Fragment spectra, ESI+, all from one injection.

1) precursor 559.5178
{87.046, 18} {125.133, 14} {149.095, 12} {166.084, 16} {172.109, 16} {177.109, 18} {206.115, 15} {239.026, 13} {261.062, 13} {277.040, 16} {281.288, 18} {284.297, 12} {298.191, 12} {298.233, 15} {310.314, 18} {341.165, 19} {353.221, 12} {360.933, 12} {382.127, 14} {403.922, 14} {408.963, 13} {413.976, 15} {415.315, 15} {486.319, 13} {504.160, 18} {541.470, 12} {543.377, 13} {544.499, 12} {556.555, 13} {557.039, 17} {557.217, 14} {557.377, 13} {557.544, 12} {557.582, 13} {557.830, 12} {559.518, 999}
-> The ion is C34H68N2NaO2+. This ion alone may not settle the call. Eluted at 635 s.

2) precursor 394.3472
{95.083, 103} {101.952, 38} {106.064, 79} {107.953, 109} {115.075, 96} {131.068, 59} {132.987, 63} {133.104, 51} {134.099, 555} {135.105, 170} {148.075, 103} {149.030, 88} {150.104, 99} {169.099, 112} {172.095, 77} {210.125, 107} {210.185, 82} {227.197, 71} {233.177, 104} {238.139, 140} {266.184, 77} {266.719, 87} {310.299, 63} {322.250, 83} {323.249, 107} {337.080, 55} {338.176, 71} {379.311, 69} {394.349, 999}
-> Tentative composition C28H44N+. This scan alone may not settle the call. Some main peaks are unassigned, so the spectrum may be mixed. Eluted at 635 s.

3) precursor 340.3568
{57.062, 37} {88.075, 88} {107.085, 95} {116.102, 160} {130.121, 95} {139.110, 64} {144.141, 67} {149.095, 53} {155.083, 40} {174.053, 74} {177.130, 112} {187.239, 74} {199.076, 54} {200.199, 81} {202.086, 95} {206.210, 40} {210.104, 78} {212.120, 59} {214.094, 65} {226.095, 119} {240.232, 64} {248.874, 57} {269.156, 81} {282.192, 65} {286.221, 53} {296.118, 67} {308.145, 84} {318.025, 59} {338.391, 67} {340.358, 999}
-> Low-mass fragments fit 107.085 C8H11+, 88.075 C4H10NO+. Eluted at 643 s.

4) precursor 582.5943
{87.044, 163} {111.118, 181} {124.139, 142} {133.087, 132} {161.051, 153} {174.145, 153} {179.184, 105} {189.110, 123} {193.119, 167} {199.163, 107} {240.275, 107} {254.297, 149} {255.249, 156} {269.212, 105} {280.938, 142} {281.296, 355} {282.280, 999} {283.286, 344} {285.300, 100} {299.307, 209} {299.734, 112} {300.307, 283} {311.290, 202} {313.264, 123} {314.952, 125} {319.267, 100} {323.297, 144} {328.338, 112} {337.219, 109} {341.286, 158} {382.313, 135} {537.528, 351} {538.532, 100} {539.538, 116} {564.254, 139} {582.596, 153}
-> Tentative composition C36H76N3O2+. This ion alone may not settle the call. Eluted at 631 s.

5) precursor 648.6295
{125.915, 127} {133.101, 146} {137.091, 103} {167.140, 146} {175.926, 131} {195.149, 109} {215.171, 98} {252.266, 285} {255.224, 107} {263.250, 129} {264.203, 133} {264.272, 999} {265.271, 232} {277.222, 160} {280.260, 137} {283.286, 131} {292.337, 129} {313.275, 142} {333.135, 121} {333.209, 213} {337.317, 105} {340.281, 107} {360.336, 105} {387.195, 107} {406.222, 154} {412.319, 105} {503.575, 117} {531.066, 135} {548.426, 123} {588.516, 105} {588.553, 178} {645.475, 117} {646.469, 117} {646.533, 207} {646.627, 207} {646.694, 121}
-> Main product ions: 340.281 C20H38NO3+, 280.260 C18H34NO+, 252.266 C17H34N+, 133.101 C10H13+. Tentative composition C42H82NO3+. Some main peaks are unassigned, so the spectrum may be mixed. Eluted at 652 s.

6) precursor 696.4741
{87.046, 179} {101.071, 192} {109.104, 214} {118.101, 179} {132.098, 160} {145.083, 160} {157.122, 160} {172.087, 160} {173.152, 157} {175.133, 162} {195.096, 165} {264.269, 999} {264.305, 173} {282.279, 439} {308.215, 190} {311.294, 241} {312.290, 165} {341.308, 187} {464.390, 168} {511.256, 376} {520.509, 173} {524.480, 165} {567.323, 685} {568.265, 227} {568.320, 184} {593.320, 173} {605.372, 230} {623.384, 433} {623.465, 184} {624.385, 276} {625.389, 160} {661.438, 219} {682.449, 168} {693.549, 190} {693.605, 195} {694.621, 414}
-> Precursor loses H2O + NH3 to 661.438. Low-mass fragments fit 101.071 C4H9N2O+. Eluted at 657 s.

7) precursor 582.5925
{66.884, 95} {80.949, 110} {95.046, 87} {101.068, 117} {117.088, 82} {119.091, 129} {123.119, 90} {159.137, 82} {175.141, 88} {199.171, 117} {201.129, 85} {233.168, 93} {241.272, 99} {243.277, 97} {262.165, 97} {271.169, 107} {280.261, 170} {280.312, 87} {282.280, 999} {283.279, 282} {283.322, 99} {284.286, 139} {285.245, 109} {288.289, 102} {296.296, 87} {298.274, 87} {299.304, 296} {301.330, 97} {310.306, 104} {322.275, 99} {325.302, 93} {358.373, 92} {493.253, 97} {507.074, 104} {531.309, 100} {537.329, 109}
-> Tentative composition C36H76N3O2+. This ion alone may not settle the call. Eluted at 651 s.

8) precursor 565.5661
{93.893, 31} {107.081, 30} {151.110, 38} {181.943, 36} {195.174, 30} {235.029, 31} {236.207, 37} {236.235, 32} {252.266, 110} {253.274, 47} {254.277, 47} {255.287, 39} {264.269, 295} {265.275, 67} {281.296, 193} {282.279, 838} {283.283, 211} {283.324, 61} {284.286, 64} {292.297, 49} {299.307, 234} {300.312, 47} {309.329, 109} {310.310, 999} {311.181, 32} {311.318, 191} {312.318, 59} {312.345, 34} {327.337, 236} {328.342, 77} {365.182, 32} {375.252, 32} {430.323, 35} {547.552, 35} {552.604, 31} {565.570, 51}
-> Peaks explained: 310.310 C20H40NO+, 282.279 C18H36NO+. Likely N-[2-(hexadecanoylamino)ethyl]octadecanamide, CCCCCCCCCCCCCCCCCC(=O)NCCNC(=O)CCCCCCCCCCCCCCC or a close isomer (C36H72N2O2, [M+H]+). Eluted at 658 s.
Possible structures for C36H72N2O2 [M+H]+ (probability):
0.70 N-[2-(hexadecanoylamino)ethyl]octadecanamide, CCCCCCCCCCCCCCCCCC(=O)NCCNC(=O)CCCCCCCCCCCCCCC
0.30 none of these

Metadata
Study organism: Homo sapiens
Instrument: maXis
Preparation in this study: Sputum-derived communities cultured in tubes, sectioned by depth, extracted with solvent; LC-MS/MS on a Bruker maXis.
Treatment: untreated
Material: sputum culture section
Data set: 3D WinCF Tubes
MassIVE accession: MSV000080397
